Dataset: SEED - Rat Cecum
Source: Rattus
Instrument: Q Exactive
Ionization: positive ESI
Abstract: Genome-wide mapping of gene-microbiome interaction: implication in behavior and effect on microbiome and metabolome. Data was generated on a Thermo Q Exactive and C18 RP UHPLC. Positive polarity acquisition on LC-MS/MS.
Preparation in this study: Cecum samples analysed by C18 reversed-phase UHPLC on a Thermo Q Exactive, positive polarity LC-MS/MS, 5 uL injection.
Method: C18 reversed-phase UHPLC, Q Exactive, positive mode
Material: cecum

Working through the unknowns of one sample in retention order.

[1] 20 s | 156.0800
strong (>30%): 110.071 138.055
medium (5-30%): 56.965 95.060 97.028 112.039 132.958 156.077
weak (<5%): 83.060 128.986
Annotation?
No confident match or formula.

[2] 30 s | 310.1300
strong (>30%): 70.065 [C4H8N+] 84.081 [C5H10N+] 116.070 [C5H10NO2+ (loss of C10H10O4)] 120.081 [C8H10N+ (loss of C7H10O6)] 132.081 [C9H10N+ (loss of C6H10O6)] 136.075 [C8H10NO+ (loss of C7H10O5)] 165.054 [C9H9O3+ (loss of C6H11NO3)] 213.123 292.116 310.128 [C15H20NO6+ (precursor)]
What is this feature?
Best ion formula, uncertain: C15H20NO6+.

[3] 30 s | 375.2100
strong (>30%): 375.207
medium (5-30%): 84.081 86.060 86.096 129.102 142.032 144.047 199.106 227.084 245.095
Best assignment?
Small ions: 129.102 C6H13N2O+, 86.096 C5H12N+, 86.060 C4H8NO+, 84.081 C5H10N+.

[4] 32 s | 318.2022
strong (>30%): 100.075 [C5H10NO+] 230.186 [C11H24N3O2+ (loss of C3H4O3)]
medium (5-30%): 72.081 [C4H10N+] 84.081 [C5H10N+] 86.096 [C5H12N+] 259.163 318.199 [C14H28N3O5+ (precursor)]
weak (<5%): 70.066 [C4H8N+] 114.091 [C6H12NO+] 256.154 [C13H22NO4+ (loss of CH6N2O)]
What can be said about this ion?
C14H28N3O5+; most likely C14H27N3O5 as [M+H]+. No structure assigned.

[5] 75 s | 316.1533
strong (>30%): 216.102 [C13H14NO2+ (loss of C5H8O2)] 316.155 [C18H22NO4+ (precursor)]
medium (5-30%): 51.033 70.065 [C4H8N+] 101.059 [C5H9O2+] 114.066 157.097 164.044 247.276 282.195
Annotation?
The ion is C18H22NO4+. This scan alone may not settle the call.

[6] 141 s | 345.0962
strong (>30%): 123.044 [C7H7O2+]
medium (5-30%): 122.114 163.038 [C9H7O3+ (loss of C9H10O4)] 196.048 223.059 [C11H11O5+ (loss of C7H6O2)] 234.833 327.087
What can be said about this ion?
C18H17O7+; most likely C18H16O7 as [M+H]+. No structure assigned.

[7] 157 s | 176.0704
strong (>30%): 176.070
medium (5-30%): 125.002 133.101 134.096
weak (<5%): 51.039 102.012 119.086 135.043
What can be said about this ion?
The ion is C10H10NO2+. This scan alone may not settle the call.

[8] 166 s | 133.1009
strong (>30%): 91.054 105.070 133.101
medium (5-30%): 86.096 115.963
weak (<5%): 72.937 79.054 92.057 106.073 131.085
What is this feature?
Mass differences fit C2H4 to 105.070, C3H6 to 91.054. Small ions: 105.070 C8H9+, 91.054 C7H7+.

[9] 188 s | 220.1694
strong (>30%): 220.169 [C14H22NO+ (precursor)]
medium (5-30%): 176.143 [C12H18N+ (loss of C2H4O)]
weak (<5%): 52.378 53.443 59.915 65.334
Which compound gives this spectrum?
C14H22NO+; most likely C14H21NO as [M+H]+. No structure assigned. This scan alone may not settle the call.

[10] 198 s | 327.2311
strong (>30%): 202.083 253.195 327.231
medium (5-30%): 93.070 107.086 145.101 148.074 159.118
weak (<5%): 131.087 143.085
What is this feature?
Small ions: 145.101 C11H13+, 143.085 C11H11+, 107.086 C8H11+, 93.070 C7H9+.

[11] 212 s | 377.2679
strong (>30%): 377.268 [C23H37O4+ (precursor)]
medium (5-30%): 107.085 [C8H11+] 121.101 [C9H13+] 133.101 [C10H13+] 147.117 [C11H15+] 311.234
weak (<5%): 81.070 [C6H9+] 119.086 [C9H11+] 159.116 [C12H15+] 323.236 [C23H31O+ (loss of 3 H2O)]
Which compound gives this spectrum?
The ion is C23H37O4+.

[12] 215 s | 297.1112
strong (>30%): 133.064 [C9H9O+ (loss of C9H8O3)]
medium (5-30%): 165.055 [C9H9O3+ (loss of C9H8O)] 232.928 279.101 [C18H15O3+ (loss of H2O)] 297.111 [C18H17O4+ (precursor)]
weak (<5%): 107.049 134.068 149.060 204.933 250.938
What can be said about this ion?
The ion is C18H17O4+.
Ranked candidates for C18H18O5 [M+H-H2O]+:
  4-Hydroxyenterolactone, O=C1OCC(Cc2cccc(O)c2)C1Cc1ccc(O)c(O)c1, p=24%
  5-Hydroxyenterolactone, O=C1OCC(Cc2cccc(O)c2)C1Cc1cc(O)cc(O)c1, p=20%
  6-Hydroxyenterolactone, O=C1OCC(Cc2cccc(O)c2)C1Cc1cc(O)ccc1O, p=9%
  2-Hydroxyenterolactone, O=C1OCC(Cc2cccc(O)c2)C1Cc1cccc(O)c1O, p=4%
  other, p=43%

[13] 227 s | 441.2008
strong (>30%): 177.054 [C10H9O3+]
medium (5-30%): 145.028 [C9H5O2+] 265.154 [C14H21N2O3+ (loss of C10H8O3)]
weak (<5%): 73.963 225.795
Annotation?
Tentatively Diferuloyl putrescine, COc1cc(C=CC(=O)NCCCCNC(=O)C=Cc2ccc(O)c(OC)c2)ccc1O (C24H28N2O6, [M+H]+). Class: Cinnamic acids and derivatives.
Ranked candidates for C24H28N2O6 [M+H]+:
  Diferuloyl putrescine, COc1cc(C=CC(=O)NCCCCNC(=O)C=Cc2ccc(O)c(OC)c2)ccc1O, p=57%
  COc1cc(C=CC(=O)N(CCCCN)C(=O)C=Cc2ccc(O)c(OC)c2)ccc1O, p=5%
  other, p=38%

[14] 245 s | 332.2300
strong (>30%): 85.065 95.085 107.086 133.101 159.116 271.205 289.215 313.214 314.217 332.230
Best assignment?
Best ion formula, uncertain: C21H31O3+. What was isolated is the M+1 isotope of that ion.

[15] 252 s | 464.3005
strong (>30%): 81.070 [C6H9+] 95.085 [C7H11+] 147.117 [C11H15+] 209.132 [C16H17+] 253.194 [C19H25+] 269.189 [C19H25O+ (loss of C7H17NO5)] 307.240 325.251 [C23H33O+ (loss of C3H9NO5)] 335.236 [C24H31O+ (loss of C2H11NO5)] 353.245
Annotation?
C26H42NO6+; most likely C26H41NO6 as [M+H]+. No structure assigned. Class: Steroids and steroid derivatives.
Ranked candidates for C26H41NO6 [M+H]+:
  CC(=CCC(=O)NCC(=O)O)C1CCC2C3C(O)C(O)C4CC(O)CCC4(C)C3CCC12C (in silico), p=11%
  other, p=89%

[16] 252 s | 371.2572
strong (>30%): 159.117 [C12H15+] 353.247 [C24H33O2+ (loss of H2O)] 371.259 [C24H35O3+ (precursor)]
medium (5-30%): 95.086 [C7H11+] 145.101 [C11H13+] 157.101 [C12H13+] 211.148 [C16H19+ (loss of C8H16O3)] 227.179 [C17H23+ (loss of C7H12O3)] 335.238 354.250
Best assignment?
C24H35O3+; most likely C24H38O5 as [M+H-2H2O]+. No structure assigned. Class: Steroids and steroid derivatives.
Ranked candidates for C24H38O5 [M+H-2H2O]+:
  CC(CCC(=O)O)C1CCC2C3C(=CC(O)C12C)C1(C)CCC(O)CC1CC3O, p=12%
  CC(CCC(=O)O)C1CCC2C3C(=O)C(O)C4CC(O)CCC4(C)C3CCC12C, p=10%
  CC(CCC(=O)O)C1CCC2C3C(O)C=C4CC(O)CCC4(C)C3C(O)CC12C, p=3%
  other, p=75%

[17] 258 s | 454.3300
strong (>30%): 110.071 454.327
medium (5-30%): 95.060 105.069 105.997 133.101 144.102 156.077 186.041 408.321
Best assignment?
Small ions: 156.077 C6H10N3O2+, 144.102 C7H14NO2+, 133.101 C10H13+, 110.071 C5H8N3+, 105.069 C8H9+, 95.060 C5H7N2+.

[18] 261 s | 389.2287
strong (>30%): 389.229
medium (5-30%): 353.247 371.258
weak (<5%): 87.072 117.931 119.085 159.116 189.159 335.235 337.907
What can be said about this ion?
Best ion formula, uncertain: C21H34NaO5+. This scan alone may not settle the call.

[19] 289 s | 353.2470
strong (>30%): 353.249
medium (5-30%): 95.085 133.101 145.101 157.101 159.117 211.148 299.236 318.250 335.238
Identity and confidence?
Mass differences fit H2O to 335.238. Small ions: 159.117 C12H15+, 157.101 C12H13+, 145.101 C11H13+, 133.101 C10H13+, 95.085 C7H11+.

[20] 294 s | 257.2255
strong (>30%): 257.225 [C19H29+ (precursor)]
medium (5-30%): 109.101 [C8H13+ (loss of C11H16)] 119.085 [C9H11+ (loss of C10H18)] 121.101 [C9H13+ (loss of C10H16)] 133.101 [C10H13+ (loss of C9H16)] 135.117 [C10H15+ (loss of C9H14)] 140.068 147.116 [C11H15+ (loss of C8H14)] 149.133 [C11H17+ (loss of C8H12)] 159.116 [C12H15+ (loss of C7H14)]
Identity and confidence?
The ion is C19H29+.
Ranked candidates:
  Androstenol, CC12C=CCC1C1CCC3CC(O)CCC3(C)C1CC2 as [M+H-H2O]+, p=5%
  C=C1CCCC2(C)C1CCC13CCC(CC12)C(C)(O)C3 as [M+H-H2O]+, p=4%
  C=C1CCCC2(C)C1CC=C1C=C(C(C)C)CCC12 as [M+H]+, p=3%
  other, p=88%

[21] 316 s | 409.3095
strong (>30%): 107.085 [C8H11+] 109.101 [C8H13+] 163.148 [C12H19+] 345.174 363.183 409.309 [C28H41O2+ (precursor)]
medium (5-30%): 81.070 [C6H9+] 95.086 [C7H11+] 119.086 [C9H11+] 121.101 [C9H13+]
Best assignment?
Best ion formula, uncertain: C28H41O2+.

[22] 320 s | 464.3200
strong (>30%): 75.026 [C3H7S+] 464.318 [C27H46NO3S+ (precursor)]
medium (5-30%): 92.053 [C3H10NS+] 107.085 [C8H11+] 147.116 [C11H15+] 159.116 [C12H15+] 215.179 [C16H23+] 309.257 [C23H33+ (loss of C4H13NO3S)] 327.267 [C23H35O+ (loss of C4H11NO2S)] 355.264
Which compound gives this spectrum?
Best ion formula, uncertain: C27H46NO3S+. Class: Steroids and steroid derivatives.
Ranked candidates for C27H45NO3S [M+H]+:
  CSCCNC(=O)CCC(C)C1CCC2C3CCC4CC(O)CCC4(C)C3CC(=O)C12C (in silico), p=14%
  other, p=86%

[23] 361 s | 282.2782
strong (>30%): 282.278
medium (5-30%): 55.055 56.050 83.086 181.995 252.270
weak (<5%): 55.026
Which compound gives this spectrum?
C18H36NO+; most likely C18H35NO as [M+H]+. No structure assigned.

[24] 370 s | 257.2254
strong (>30%): 140.068 161.132 [C12H17+ (loss of C7H12)] 257.225 [C19H29+ (precursor)]
medium (5-30%): 95.086 [C7H11+ (loss of C12H18)] 107.085 [C8H11+ (loss of C11H18)] 109.101 [C8H13+ (loss of C11H16)] 121.101 [C9H13+ (loss of C10H16)] 135.117 [C10H15+ (loss of C9H14)] 147.117 [C11H15+ (loss of C8H14)] 201.163 [C15H21+ (loss of C4H8)]
Which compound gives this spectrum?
The ion is C19H29+.
Ranked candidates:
  Androstane-3,17-diol, CC12CCC3C(CCC4CC(O)CCC43C)C1CCC2O as [M+H-2H2O]+, p=30%
  Androstenol, CC12C=CCC1C1CCC3CC(O)CCC3(C)C1CC2 as [M+H-H2O]+, p=11%
  CC12CCCC=C1CCC1C2CCC2(C)C(O)CCC12 as [M+H-H2O]+, p=9%
  CC12CCCCC1=CCC1C2=CCC2(C)CCCC12 as [M+H]+, p=4%
  other, p=46%

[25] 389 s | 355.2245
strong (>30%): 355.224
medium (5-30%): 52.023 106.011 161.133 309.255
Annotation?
Best ion formula, uncertain: C21H32NaO3+. This scan alone may not settle the call.

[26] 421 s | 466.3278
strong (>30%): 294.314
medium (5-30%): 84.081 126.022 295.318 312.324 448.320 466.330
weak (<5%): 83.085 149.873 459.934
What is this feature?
Best ion formula, uncertain: C23H49NO6P+. This scan alone may not settle the call.

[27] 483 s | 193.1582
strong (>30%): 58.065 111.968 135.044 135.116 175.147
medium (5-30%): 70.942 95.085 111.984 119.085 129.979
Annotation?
C13H21O+; most likely C13H20O as [M+H]+. No structure assigned. Much of the strong signal is not assigned to this ion.

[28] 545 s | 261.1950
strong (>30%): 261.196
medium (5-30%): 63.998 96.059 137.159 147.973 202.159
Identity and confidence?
Best ion formula, uncertain: C16H25N2O+.

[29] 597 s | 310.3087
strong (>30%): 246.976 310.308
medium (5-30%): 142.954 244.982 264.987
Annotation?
The ion is C20H40NO+. Possibly formed in the source.

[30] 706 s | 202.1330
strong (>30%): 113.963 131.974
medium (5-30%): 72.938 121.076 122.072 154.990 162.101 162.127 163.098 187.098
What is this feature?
Best ion formula, uncertain: C12H16N3+. This scan alone may not settle the call. Much of the strong signal is not assigned to this ion.

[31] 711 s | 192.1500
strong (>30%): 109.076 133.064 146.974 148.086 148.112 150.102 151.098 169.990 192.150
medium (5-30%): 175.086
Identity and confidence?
Mass differences fit C3H6 to 150.102. Small ions: 150.102 C8H12N3+, 148.112 C10H14N+, 148.086 C8H10N3+, 109.076 C6H9N2+.
